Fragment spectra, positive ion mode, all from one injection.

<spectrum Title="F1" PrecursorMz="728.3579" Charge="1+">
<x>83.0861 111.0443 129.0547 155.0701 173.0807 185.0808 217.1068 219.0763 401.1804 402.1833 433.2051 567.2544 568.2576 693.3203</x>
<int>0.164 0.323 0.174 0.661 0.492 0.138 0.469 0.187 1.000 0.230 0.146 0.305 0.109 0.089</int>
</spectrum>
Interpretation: Low-mass fragments fit 83.0861 C6H11+. Tentative formulas, best first: C46H50NO7+ 0.09. It comes off at 5.1 min.

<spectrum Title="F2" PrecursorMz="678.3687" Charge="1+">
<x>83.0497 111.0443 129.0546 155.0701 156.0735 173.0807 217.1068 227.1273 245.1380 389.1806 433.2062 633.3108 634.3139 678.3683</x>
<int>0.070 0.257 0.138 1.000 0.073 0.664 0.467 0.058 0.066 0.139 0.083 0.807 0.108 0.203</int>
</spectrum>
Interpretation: Precursor loses C2H7N to 633.3108. Tentative formulas, best first: C32H56NO14+ 0.28. It comes off at 5.3 min.

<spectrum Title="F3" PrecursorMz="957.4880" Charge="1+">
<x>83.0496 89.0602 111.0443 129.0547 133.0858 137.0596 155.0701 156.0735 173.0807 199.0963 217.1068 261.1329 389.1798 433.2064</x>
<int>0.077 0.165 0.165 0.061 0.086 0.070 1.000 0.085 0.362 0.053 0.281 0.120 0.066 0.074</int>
<label>"C5H7O+" "C4H9O2+" "C6H7O2+" "C6H9O3+" "" "C8H9O2+" "" "" "" "C10H15O4+" "C10H17O5+" "C12H21O6+" "" ""</label>
</spectrum>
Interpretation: Tentative composition C44H77O22+. Another ion of the same compound would help confirm this. It comes off at 5.0 min.

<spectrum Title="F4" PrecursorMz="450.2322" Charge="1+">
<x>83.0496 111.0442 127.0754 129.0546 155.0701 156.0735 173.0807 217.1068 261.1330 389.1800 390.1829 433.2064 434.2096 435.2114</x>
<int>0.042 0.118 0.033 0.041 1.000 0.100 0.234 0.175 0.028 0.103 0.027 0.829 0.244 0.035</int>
<label>"C5H7O+" "C6H7O2+" "" "C6H9O3+" "" "" "" "C10H17O5+" "" "C18H29O9+ (loss of C2H7NO)" "" "C20H33O10+ (loss of NH3)" "" ""</label>
</spectrum>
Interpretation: Likely 1,4,7,14,17,20-hexaoxacyclohexacosane-8,13,21,26-tetrone, O=C1CCCCC(=O)OCCOCCOC(=O)CCCCC(=O)OCCOCCO1 (C20H32O10, [M+NH4]+). Likely class: Carboxylic acids and derivatives. It comes off at 5.0 min.
Candidates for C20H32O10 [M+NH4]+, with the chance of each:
- 1,4,7,14,17,20-hexaoxacyclohexacosane-8,13,21,26-tetrone, O=C1CCCCC(=O)OCCOCCOC(=O)CCCCC(=O)OCCOCCO1, p=74%
- not listed, p=26%

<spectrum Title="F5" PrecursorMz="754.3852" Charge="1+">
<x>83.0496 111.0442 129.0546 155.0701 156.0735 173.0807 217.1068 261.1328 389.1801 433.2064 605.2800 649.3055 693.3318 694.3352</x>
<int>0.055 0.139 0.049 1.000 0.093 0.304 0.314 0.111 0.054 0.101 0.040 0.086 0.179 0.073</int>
<label>"C5H7O+" "C6H7O2+" "C6H9O3+" "" "" "" "C10H17O5+" "C12H21O6+" "" "C20H33O10+" "" "C30H49O15+" "C32H53O16+ (loss of C2H7NO)" ""</label>
</spectrum>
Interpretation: C34H60NO17+; most likely C34H56O17 as [M+NH4]+. No structure assigned. It comes off at 5.2 min.

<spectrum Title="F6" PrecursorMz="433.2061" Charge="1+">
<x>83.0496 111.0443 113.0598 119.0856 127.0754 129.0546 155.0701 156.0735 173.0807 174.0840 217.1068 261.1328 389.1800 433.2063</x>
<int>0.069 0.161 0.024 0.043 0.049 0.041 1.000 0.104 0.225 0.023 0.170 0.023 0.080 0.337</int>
<label>"C5H7O+" "C6H7O2+" "" "C9H11+" "C7H11O2+" "C6H9O3+" "" "" "" "" "C10H17O5+" "" "C18H29O9+ (loss of C2H4O)" "C20H33O10+ precursor"</label>
</spectrum>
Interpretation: Tentatively 1,4,7,14,17,20-hexaoxacyclohexacosane-8,13,21,26-tetrone, O=C1CCCCC(=O)OCCOCCOC(=O)CCCCC(=O)OCCOCCO1 (C20H32O10, [M+H]+). Likely class: Carboxylic acids and derivatives. It comes off at 5.4 min.
Candidates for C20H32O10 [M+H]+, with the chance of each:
- 1,4,7,14,17,20-hexaoxacyclohexacosane-8,13,21,26-tetrone, O=C1CCCCC(=O)OCCOCCOC(=O)CCCCC(=O)OCCOCCO1, p=67%
- not listed, p=33%

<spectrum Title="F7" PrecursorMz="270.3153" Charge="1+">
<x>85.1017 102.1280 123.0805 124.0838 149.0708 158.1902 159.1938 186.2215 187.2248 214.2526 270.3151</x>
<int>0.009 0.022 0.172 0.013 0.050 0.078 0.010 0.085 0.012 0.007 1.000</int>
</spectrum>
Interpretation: Composition C18H40N+; not identified further. It comes off at 5.3 min.

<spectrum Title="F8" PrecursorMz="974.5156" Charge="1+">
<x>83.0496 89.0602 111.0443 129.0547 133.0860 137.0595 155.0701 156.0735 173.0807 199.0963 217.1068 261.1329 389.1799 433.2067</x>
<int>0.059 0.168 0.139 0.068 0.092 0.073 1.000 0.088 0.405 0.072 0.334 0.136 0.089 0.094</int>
<label>"C5H7O+" "C4H9O2+" "C6H7O2+" "C6H9O3+" "" "C8H9O2+" "" "" "" "C10H15O4+" "C10H17O5+" "C12H21O6+" "" ""</label>
</spectrum>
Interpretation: Tentative composition C44H80NO22+. It comes off at 5.1 min.

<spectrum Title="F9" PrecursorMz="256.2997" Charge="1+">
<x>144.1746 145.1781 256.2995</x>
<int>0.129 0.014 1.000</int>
<label>"C9H22N+" "" "C17H38N+ precursor"</label>
</spectrum>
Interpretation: Composition C17H38N+; not identified further. Likely class: Organonitrogen compounds. It comes off at 5.1 min.

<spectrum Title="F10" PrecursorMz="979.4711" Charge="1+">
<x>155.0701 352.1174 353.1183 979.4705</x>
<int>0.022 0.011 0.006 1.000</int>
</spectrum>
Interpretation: Tentative composition C44H76NaO22+. Another ion of the same compound would help confirm this. It comes off at 5.0 min.

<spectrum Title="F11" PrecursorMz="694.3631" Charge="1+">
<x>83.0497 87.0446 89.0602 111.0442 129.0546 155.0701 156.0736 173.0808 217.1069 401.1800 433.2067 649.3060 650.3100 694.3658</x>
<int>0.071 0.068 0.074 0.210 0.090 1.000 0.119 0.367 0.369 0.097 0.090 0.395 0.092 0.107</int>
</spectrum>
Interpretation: Precursor loses C2H7N to 649.3060. Low-mass fragments fit 89.0602 C4H9O2+, 87.0446 C4H7O2+. It comes off at 5.1 min.

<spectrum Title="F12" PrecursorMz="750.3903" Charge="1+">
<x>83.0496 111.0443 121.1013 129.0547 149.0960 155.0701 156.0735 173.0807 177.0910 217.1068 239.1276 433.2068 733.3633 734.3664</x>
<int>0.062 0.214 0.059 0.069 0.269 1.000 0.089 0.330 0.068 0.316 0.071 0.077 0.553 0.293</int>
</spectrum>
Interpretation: Precursor loses NH3 to 733.3633. Tentative formulas, best first: C35H60NO16+ 0.46; C48H52N3O5+ 0.12. It comes off at 5.3 min.

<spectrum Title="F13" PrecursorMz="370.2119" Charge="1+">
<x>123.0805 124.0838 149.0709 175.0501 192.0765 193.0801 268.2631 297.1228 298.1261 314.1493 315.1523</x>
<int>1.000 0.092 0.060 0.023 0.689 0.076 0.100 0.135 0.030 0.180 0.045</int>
<label>"C8H11O+" "" "C8H9N2O+" "" "C9H10N3O2+" "" "" "C17H17N2O3+ (loss of C4H11N)" "" "C17H20N3O3+ (loss of C4H8)" ""</label>
</spectrum>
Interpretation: C21H28N3O3+; most likely C21H27N3O3 as [M+H]+. No structure assigned. It comes off at 5.3 min.

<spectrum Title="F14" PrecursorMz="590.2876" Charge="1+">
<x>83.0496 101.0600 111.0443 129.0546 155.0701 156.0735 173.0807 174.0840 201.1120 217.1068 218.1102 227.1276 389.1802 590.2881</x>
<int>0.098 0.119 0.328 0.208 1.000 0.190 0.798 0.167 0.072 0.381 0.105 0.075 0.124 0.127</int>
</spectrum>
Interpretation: Tentative composition C28H45O13+. What was isolated is the M+1 isotope of that ion. It comes off at 5.3 min.

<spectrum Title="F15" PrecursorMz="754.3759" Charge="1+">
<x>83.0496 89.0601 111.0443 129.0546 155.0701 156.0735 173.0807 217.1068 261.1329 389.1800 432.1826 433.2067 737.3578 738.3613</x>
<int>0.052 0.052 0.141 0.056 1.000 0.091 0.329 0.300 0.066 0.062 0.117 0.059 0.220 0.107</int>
<label>"C5H7O+" "C4H9O2+" "C6H7O2+" "C6H9O3+" "" "" "" "C10H17O5+" "C12H21O6+" "" "" "C20H33O10+" "C34H57O17+ (loss of NH3)" ""</label>
</spectrum>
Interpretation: C34H60NO17+; most likely C34H56O17 as [M+NH4]+. No structure assigned. It comes off at 5.0 min.

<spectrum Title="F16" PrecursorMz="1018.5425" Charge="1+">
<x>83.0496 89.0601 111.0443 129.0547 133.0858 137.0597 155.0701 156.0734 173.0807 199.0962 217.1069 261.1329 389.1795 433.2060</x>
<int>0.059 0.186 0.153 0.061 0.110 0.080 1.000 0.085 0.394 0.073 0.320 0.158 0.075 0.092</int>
<label>"C5H7O+" "C4H9O2+" "C6H7O2+" "C6H9O3+" "" "C8H9O2+" "" "" "" "C10H15O4+" "C10H17O5+" "C12H21O6+" "" ""</label>
</spectrum>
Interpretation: Tentative composition C46H84NO23+. It comes off at 5.1 min.

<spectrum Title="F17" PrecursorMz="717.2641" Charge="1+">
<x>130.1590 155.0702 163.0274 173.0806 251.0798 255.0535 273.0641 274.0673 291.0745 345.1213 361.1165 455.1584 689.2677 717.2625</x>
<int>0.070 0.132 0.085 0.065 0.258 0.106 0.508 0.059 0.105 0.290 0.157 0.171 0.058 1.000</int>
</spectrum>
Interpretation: Precursor loses CO to 689.2677. Low-mass fragments fit 130.1590 C8H20N+. Tentative formulas, best first: C38H41N2O12+ 0.13. It comes off at 5.3 min.

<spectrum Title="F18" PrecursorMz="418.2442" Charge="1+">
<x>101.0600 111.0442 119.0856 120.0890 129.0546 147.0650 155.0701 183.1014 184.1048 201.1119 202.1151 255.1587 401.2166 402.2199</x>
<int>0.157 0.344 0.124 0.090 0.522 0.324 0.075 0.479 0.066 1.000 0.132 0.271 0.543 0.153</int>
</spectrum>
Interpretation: Probably not a sample metabolite as such: magnesium adduct ion, MgC17H38N4O4S+. It comes off at 5.3 min.

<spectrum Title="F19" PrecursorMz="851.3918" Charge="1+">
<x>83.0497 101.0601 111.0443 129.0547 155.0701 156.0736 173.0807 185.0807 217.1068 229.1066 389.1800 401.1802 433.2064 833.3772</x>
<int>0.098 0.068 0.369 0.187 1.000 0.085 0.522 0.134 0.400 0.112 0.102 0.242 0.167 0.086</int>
<label>"C5H7O+" "C5H9O2+" "C6H7O2+" "C6H9O3+" "" "" "" "C9H13O4+" "C10H17O5+" "C11H17O5+" "" "" "" "C39H61O19+ (loss of H2O)"</label>
</spectrum>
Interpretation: Tentative composition C39H63O20+. It comes off at 5.1 min.

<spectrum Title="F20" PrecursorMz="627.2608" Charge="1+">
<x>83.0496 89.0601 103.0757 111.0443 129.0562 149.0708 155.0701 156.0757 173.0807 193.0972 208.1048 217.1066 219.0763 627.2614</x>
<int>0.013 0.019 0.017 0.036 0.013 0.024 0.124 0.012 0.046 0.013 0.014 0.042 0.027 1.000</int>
<label>"C5H7O+" "C4H9O2+" "C5H11O2+" "C6H7O2+" "C6H9O3+" "" "" "" "" "" "" "" "" "C28H44NaO14+ precursor"</label>
</spectrum>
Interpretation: Tentative composition C28H44NaO14+. Another ion of the same compound would help confirm this. It comes off at 5.3 min.

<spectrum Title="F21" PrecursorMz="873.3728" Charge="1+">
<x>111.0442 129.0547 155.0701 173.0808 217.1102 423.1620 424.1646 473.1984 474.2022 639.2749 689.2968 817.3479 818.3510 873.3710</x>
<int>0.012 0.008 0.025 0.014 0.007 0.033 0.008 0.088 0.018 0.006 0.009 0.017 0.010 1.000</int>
<label>"C6H7O2+" "C6H9O3+" "" "" "" "" "" "" "" "C24H47O19+" "" "" "" "C39H62NaO20+ precursor"</label>
</spectrum>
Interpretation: Tentative composition C39H62NaO20+. Another ion of the same compound would help confirm this. It comes off at 5.1 min.

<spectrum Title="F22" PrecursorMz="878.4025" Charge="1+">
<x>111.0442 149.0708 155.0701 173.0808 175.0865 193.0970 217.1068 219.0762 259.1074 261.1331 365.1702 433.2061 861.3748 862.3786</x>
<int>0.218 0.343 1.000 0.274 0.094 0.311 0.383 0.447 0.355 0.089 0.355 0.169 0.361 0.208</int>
<label>"C6H7O2+" "C8H9N2O+" "" "" "C10H11N2O+" "C10H13N2O2+" "" "C11H11N2O3+" "" "" "" "" "C41H57N4O16+ (loss of NH3)" "C40H56N5O16+ (loss of CH4)"</label>
</spectrum>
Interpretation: Tentative composition C41H60N5O16+. It comes off at 5.1 min.

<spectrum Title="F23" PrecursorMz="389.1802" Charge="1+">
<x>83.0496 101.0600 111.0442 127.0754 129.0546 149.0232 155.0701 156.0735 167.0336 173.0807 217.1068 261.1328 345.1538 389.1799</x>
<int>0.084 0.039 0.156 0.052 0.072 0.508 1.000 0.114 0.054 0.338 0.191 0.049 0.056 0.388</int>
<label>"C5H7O+" "" "C6H7O2+" "C7H11O2+" "C6H9O3+" "C8H5O3+" "" "" "C8H7O4+" "" "C10H17O5+" "C12H21O6+" "C16H25O8+ (loss of C2H4O)" "C18H29O9+ precursor"</label>
</spectrum>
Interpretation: Tentatively 1,4,7,14,17-pentaoxacyclotricosane-8,13,18,23-tetrone, O=C1CCCCC(=O)OCCOC(=O)CCCCC(=O)OCCOCCO1 (C18H28O9, [M+H]+). It comes off at 5.4 min.
Candidates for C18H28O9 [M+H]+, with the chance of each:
- 1,4,7,14,17-pentaoxacyclotricosane-8,13,18,23-tetrone, O=C1CCCCC(=O)OCCOC(=O)CCCCC(=O)OCCOCCO1, p=65%
- not listed, p=35%

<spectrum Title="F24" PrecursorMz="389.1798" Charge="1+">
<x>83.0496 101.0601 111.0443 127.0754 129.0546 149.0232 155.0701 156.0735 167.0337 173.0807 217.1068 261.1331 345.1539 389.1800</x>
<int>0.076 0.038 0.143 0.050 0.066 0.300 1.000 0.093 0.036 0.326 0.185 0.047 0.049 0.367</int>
<label>"C5H7O+" "" "C6H7O2+" "C7H11O2+" "C6H9O3+" "C8H5O3+" "" "" "" "" "C10H17O5+" "C12H21O6+" "C16H25O8+ (loss of C2H4O)" "C18H29O9+ precursor"</label>
</spectrum>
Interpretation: Tentatively 1,4,7,14,17-pentaoxacyclotricosane-8,13,18,23-tetrone, O=C1CCCCC(=O)OCCOC(=O)CCCCC(=O)OCCOCCO1 (C18H28O9, [M+H]+). It comes off at 5.0 min.
Candidates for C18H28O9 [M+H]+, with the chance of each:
- 1,4,7,14,17-pentaoxacyclotricosane-8,13,18,23-tetrone, O=C1CCCCC(=O)OCCOC(=O)CCCCC(=O)OCCOCCO1, p=65%
- not listed, p=35%

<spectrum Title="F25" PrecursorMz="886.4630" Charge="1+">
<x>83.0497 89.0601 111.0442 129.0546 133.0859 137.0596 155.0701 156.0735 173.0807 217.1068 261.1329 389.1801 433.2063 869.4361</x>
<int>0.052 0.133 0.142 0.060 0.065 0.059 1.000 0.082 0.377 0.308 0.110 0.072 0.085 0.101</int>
<label>"C5H7O+" "C4H9O2+" "C6H7O2+" "C6H9O3+" "" "C8H9O2+" "" "" "" "C10H17O5+" "C12H21O6+" "" "" "C40H69O20+ (loss of NH3)"</label>
</spectrum>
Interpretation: Tentative composition C40H72NO20+. It comes off at 5.0 min.

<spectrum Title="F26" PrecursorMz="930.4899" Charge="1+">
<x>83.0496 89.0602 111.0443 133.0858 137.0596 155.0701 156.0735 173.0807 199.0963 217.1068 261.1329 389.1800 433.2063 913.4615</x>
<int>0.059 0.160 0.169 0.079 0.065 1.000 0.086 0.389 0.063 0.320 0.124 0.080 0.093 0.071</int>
<label>"C5H7O+" "C4H9O2+" "C6H7O2+" "" "C8H9O2+" "" "" "" "C10H15O4+" "C10H17O5+" "C12H21O6+" "" "" "C42H73O21+ (loss of NH3)"</label>
</spectrum>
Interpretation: Tentative composition C42H76NO21+. It comes off at 5.0 min.

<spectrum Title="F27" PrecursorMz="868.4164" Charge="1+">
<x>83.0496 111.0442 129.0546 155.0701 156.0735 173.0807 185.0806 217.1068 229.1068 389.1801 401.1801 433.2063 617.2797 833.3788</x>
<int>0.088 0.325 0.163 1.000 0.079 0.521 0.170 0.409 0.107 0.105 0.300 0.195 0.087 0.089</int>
<label>"C5H7O+" "C6H7O2+" "C6H9O3+" "" "" "" "C9H13O4+" "C10H17O5+" "C11H17O5+" "" "" "" "C29H45O14+" "C39H61O19+ (loss of H2O + NH3)"</label>
</spectrum>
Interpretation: Tentative composition C39H66NO20+. It comes off at 5.0 min.

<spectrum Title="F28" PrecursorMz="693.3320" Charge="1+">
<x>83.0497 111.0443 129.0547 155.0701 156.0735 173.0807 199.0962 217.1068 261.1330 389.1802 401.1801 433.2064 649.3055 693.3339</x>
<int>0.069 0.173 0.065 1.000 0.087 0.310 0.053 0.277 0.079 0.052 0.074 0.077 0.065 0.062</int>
<label>"C5H7O+" "C6H7O2+" "C6H9O3+" "" "" "" "C10H15O4+" "C10H17O5+" "C12H21O6+" "C18H29O9+" "C19H29O9+" "C20H33O10+" "C30H49O15+ (loss of C2H4O)" "C32H53O16+ precursor"</label>
</spectrum>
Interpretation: C32H53O16+; most likely C32H52O16 as [M+H]+. No structure assigned. It comes off at 5.1 min.

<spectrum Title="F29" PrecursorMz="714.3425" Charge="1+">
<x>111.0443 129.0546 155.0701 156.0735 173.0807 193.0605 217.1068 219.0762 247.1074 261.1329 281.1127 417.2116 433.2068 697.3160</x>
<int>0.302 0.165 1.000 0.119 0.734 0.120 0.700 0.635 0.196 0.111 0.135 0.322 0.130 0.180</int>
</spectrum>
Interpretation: Precursor loses NH3 to 697.3160. It comes off at 5.2 min.

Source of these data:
Sample origin: Homo sapiens
MS platform: Q Exactive
Preparation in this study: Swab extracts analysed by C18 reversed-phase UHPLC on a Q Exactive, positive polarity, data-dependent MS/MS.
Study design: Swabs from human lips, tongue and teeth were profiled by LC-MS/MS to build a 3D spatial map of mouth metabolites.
Material: mouth swab
Method: C18 RP-UHPLC, Q Exactive, positive mode
Study: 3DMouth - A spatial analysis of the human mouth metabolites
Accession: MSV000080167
